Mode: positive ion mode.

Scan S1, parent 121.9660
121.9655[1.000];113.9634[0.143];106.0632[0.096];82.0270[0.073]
Reads as inorganic or metal-containing ion. A better scan would help confirm this. RT 308 s.

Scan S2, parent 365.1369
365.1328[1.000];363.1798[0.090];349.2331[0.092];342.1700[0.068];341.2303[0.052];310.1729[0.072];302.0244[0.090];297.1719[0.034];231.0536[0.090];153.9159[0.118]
Tentative composition C20H22NaO5+. This ion alone may not settle the call. RT 316 s.

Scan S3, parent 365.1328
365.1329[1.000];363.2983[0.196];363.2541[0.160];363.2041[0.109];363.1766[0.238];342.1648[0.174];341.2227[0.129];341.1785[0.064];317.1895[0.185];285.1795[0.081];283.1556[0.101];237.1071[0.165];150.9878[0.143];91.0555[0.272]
Tentative composition C20H22NaO5+. This ion alone may not settle the call. Some main peaks are unassigned, so the spectrum may be mixed. RT 321 s.

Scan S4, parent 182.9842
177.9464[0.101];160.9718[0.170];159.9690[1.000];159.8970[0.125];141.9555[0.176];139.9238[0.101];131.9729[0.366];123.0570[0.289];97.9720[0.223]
Reads as inorganic or metal-containing ion. RT 322 s.

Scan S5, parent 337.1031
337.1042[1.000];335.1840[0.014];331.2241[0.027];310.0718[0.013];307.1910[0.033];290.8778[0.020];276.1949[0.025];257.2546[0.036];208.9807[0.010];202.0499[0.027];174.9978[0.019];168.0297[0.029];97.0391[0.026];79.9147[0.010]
Tentative composition C18H18NaO5+. This ion alone may not settle the call. RT 323 s.

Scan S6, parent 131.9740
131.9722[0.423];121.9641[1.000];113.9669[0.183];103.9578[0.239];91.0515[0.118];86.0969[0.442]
Probably not a sample metabolite as such: iron adduct ion, FeC2H6NO2+. A better scan would help confirm this. RT 325 s.

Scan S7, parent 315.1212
313.1524[0.052];291.9042[0.033];289.1696[0.069];286.1094[0.175];268.0986[0.281];253.1441[0.096];238.0567[0.061];220.1407[0.045];193.1552[0.045];150.0655[0.080];149.0598[1.000] <C9H9O2+>;106.0329[0.096];105.0321[0.114] <C7H5O+>
Likely Diethylene glycol dibenzoate, O=C(OCCOCCOC(=O)c1ccccc1)c1ccccc1 or a close isomer (C18H18O5, [M+H]+). RT 327 s.
Ranked candidates for C18H18O5 [M+H]+: Diethylene glycol dibenzoate, O=C(OCCOCCOC(=O)c1ccccc1)c1ccccc1, p=49%; something else, p=51%

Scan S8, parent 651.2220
619.9120[0.080];603.8168[0.130];453.2155[0.080] <C32H30NaO+>;394.2242[0.086];356.3603[0.030];338.1029[0.125];337.1061[1.000];336.1191[0.321];327.9069[0.106];326.2287[0.044];313.0010[0.076];293.0818[0.066];226.9503[0.078];225.0914[0.040]
Tentative composition C36H36NaO10+. A better scan would help confirm this. RT 328 s.

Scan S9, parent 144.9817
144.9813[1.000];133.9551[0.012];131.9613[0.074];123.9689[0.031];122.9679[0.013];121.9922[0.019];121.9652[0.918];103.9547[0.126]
Reads as inorganic or metal-containing ion. RT 348 s.

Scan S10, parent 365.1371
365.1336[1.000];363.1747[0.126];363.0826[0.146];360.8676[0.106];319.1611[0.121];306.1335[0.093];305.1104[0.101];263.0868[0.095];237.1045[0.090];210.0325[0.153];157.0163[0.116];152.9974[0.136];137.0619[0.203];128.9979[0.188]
Tentative composition C20H22NaO5+. This ion alone may not settle the call. RT 351 s.

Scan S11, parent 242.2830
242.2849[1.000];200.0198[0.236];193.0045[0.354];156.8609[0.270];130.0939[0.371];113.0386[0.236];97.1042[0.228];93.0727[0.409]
Tentative composition C16H36N+. Some main peaks are unassigned, so the spectrum may be mixed. RT 354 s.

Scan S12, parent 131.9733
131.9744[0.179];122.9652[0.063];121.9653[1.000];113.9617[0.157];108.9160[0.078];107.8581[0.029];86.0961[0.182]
Reads as inorganic or metal-containing ion. RT 355 s.

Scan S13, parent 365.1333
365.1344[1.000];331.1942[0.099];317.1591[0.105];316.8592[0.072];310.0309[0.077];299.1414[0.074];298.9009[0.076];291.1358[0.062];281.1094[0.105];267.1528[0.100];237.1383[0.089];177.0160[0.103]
Tentative composition C20H22NaO5+. This ion alone may not settle the call. RT 356 s.

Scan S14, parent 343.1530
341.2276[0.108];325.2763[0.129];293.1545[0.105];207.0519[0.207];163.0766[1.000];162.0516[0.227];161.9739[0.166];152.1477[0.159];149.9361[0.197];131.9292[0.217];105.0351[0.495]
Tentative composition C20H23O5+. RT 370 s.

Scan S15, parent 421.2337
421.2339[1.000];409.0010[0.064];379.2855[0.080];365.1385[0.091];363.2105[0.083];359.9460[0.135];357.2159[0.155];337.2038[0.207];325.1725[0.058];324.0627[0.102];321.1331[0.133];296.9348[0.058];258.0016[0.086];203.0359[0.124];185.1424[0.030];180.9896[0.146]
Composition C18H39NaO7P+; not identified further. A better scan would help confirm this. RT 371 s.

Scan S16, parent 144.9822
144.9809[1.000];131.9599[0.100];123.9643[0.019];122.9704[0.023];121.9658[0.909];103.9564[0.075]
Reads as inorganic or metal-containing ion. RT 376 s.

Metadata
Instrument: maXis
Preparation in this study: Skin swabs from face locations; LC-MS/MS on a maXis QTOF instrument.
Run type: pooled QC
Title: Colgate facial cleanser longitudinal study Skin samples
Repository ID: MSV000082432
